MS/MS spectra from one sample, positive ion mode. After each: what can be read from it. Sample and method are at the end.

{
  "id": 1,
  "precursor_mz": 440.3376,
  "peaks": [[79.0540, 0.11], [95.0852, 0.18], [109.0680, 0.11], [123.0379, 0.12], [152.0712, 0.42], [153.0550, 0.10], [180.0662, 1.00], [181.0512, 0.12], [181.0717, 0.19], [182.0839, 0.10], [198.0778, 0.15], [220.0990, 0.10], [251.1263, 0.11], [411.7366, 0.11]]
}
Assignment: Tentative composition C25H46NO5+. Confidence 0.84. Observed at 396 s.
Annotated peaks: 79.0540 = C6H7+; 95.0852 = C7H11+; 152.0712 = C8H10NO2+; 153.0550 = C8H9O3+; 180.0662 = C9H10NO3+

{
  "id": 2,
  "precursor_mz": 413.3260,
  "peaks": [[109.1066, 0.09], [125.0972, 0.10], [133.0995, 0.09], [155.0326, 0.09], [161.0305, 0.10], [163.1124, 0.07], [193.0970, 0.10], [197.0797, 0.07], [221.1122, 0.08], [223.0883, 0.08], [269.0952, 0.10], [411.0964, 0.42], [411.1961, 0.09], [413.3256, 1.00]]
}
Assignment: By mass alone: 163.1124 C11H15O+, 125.0972 C8H13O+. Observed at 401 s.

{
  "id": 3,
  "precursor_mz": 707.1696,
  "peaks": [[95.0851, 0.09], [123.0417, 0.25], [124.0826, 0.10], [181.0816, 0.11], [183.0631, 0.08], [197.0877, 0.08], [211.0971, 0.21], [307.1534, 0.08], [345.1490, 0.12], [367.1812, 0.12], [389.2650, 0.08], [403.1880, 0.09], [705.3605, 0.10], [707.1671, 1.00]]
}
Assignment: By mass alone: 95.0851 C7H11+. Observed at 499 s.

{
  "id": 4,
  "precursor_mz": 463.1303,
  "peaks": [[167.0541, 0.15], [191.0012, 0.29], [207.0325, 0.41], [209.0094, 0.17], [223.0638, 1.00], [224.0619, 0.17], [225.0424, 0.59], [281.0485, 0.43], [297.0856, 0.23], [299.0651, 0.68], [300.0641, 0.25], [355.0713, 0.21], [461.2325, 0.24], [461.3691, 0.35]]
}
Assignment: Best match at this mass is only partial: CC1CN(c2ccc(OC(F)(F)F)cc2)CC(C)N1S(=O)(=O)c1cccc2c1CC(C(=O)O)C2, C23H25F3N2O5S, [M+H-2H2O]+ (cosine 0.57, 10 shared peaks). Observed at 505 s.

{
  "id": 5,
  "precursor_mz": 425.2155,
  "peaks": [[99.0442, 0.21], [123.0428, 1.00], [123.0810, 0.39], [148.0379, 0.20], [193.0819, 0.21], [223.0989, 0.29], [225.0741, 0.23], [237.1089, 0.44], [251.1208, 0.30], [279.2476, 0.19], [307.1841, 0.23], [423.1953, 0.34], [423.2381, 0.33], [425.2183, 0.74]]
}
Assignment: Tentative composition C20H34NaO8+. The call may need more than this one scan. Observed at 528 s.

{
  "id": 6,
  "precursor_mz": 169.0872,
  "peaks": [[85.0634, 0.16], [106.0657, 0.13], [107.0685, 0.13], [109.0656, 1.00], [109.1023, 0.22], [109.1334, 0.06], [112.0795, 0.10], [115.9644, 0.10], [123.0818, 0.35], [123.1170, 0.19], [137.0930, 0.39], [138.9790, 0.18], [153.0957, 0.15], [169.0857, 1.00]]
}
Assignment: Ion formula C9H13O3+; adduct and structure open. A better scan would help confirm this. Observed at 542 s.

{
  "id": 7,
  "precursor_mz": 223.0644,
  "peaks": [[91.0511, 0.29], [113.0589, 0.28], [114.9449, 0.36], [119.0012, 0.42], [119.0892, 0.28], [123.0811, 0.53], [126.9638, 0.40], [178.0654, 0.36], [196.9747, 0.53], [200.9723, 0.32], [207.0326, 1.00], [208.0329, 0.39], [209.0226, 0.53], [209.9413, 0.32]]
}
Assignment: Not annotated. Observed at 543 s.

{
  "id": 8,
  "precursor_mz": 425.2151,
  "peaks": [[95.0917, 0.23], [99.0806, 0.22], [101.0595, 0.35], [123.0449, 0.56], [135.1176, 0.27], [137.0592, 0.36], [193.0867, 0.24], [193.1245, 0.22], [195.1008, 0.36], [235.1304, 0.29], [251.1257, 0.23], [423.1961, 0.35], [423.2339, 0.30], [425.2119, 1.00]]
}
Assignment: By mass alone: 135.1176 C10H15+, 123.0449 C7H7O2+. Observed at 551 s.

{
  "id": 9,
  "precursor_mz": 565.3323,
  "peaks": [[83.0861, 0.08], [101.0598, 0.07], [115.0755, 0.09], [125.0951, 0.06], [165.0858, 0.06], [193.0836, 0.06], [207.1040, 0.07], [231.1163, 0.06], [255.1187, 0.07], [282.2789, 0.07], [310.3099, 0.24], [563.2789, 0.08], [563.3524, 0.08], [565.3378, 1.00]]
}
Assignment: By mass alone: 83.0861 C6H11+. Observed at 565 s.

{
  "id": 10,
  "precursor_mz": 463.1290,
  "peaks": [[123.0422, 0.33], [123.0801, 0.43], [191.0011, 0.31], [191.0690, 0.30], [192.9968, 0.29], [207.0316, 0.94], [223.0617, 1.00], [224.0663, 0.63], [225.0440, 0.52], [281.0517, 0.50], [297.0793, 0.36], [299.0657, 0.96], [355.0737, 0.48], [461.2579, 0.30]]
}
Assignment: No confident match or formula. Observed at 567 s.

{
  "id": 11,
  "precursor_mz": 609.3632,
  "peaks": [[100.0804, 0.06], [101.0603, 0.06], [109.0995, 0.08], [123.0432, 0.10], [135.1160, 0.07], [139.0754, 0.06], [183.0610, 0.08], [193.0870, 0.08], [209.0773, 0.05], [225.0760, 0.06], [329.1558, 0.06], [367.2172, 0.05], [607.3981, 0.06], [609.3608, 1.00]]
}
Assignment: Tentative composition C31H54NaO10+. A better scan would help confirm this. Observed at 569 s.

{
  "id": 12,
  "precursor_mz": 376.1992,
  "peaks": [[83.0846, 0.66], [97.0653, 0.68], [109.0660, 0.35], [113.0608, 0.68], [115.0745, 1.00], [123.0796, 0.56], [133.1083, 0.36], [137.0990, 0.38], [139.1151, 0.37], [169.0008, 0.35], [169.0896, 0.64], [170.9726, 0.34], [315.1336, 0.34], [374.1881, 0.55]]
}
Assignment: By mass alone: 113.0608 C6H9O2+, 109.0660 C7H9O+, 97.0653 C6H9O+. Observed at 575 s.

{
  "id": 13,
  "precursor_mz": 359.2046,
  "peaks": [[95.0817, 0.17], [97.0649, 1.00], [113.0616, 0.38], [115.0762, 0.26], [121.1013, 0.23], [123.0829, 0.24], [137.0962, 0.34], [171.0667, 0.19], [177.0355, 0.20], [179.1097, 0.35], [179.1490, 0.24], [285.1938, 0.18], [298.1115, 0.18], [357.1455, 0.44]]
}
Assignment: Tentatively Salirasib, CC(C)=CCCC(C)=CCCC(C)=CCSc1ccccc1C(=O)O (C22H30O2S, [M+H]+). Some main peaks are unassigned, so the spectrum may be mixed. Observed at 580 s.

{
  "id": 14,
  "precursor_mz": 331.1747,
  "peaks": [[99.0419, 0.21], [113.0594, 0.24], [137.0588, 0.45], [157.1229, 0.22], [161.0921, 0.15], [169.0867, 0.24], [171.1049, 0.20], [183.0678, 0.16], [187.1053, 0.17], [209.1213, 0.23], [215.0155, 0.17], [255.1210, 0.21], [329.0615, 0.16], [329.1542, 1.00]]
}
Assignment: By mass alone: 161.0921 C6H13N2O3+, 157.1229 C9H17O2+. Observed at 582 s.

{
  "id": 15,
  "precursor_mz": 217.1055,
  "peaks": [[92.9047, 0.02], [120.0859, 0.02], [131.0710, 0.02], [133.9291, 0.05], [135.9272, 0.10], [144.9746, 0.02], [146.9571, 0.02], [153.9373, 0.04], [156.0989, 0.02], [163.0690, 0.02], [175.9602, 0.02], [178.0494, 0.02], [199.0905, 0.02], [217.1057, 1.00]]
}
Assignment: Unknown. Observed at 584 s.

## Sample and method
Organism or sample type: Eggerthella lenta
Mass spectrometer: maXis
Preparation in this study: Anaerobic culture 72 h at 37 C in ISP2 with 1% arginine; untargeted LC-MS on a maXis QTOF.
Method: maXis
Medium: ISP2 with 1% arginine
Strain: 14A
Setting: anaerobic, 37 C
Time: 72 h
Study: UCSF E lenta cultures of 30 isolates
MassIVE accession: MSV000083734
